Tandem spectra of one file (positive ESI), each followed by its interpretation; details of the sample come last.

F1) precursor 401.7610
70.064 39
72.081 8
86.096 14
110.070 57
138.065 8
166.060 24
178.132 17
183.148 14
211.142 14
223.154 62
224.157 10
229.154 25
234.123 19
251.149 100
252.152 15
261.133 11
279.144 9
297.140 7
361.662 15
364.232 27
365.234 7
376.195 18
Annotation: By mass alone: 110.070 C5H8N3+, 86.096 C5H12N+, 72.081 C4H10N+, 70.064 C4H8N+. Eluted at 4.3 min.

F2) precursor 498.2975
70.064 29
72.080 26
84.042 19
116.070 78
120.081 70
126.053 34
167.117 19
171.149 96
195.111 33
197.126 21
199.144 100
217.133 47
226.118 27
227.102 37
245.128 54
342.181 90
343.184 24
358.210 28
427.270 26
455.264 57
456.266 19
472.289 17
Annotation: By mass alone: 171.149 C9H19N2O+, 116.070 C5H10NO2+, 72.080 C4H10N+. Eluted at 4.4 min.

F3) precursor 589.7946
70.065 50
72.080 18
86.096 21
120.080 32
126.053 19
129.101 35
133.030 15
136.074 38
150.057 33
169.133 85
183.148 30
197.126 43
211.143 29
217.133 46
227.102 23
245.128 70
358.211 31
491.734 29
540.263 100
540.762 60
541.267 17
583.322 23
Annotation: By mass alone: 86.096 C5H12N+, 72.080 C4H10N+, 70.065 C4H8N+. Eluted at 4.3 min.

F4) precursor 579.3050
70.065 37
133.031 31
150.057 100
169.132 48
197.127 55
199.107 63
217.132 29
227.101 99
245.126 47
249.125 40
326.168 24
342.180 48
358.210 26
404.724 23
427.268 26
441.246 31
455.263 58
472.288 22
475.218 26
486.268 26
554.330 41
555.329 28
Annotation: By mass alone: 70.065 C4H8N+. Eluted at 4.3 min.

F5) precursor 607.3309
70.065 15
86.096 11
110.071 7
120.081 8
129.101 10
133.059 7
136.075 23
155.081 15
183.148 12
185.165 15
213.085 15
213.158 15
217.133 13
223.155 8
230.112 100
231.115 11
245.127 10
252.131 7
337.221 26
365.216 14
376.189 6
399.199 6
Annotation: By mass alone: 110.071 C5H8N3+, 70.065 C4H8N+. Eluted at 4.3 min.

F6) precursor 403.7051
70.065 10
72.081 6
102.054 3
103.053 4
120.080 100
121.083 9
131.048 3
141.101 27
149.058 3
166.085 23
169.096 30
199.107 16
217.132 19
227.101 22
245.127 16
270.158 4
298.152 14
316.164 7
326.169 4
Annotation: By mass alone: 72.081 C4H10N+, 70.065 C4H8N+. Eluted at 4.2 min.

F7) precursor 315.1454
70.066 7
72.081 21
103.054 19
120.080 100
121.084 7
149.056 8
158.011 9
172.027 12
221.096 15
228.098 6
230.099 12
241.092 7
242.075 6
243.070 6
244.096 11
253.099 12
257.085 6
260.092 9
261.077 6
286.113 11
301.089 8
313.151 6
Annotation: By mass alone: 103.054 C8H7+, 72.081 C4H10N+, 70.066 C4H8N+. Formula candidates: C16H19N4O3+ 0.26. Eluted at 4.4 min.

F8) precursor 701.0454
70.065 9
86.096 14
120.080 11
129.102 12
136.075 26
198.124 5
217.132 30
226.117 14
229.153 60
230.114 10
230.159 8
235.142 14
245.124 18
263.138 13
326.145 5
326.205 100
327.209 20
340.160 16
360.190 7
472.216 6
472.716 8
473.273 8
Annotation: By mass alone: 86.096 C5H12N+, 70.065 C4H8N+. Eluted at 4.4 min.

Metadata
Source given for the study: food metagenome
Acquired on: maXis
Preparation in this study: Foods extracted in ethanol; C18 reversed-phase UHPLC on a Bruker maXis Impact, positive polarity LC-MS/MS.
Run details: material: food; dose: 10x dilution; extract: ethanol; method: C18 RP-UHPLC, positive mode, maXis Impact
Study: FOOD Project - Plate 1
Tags: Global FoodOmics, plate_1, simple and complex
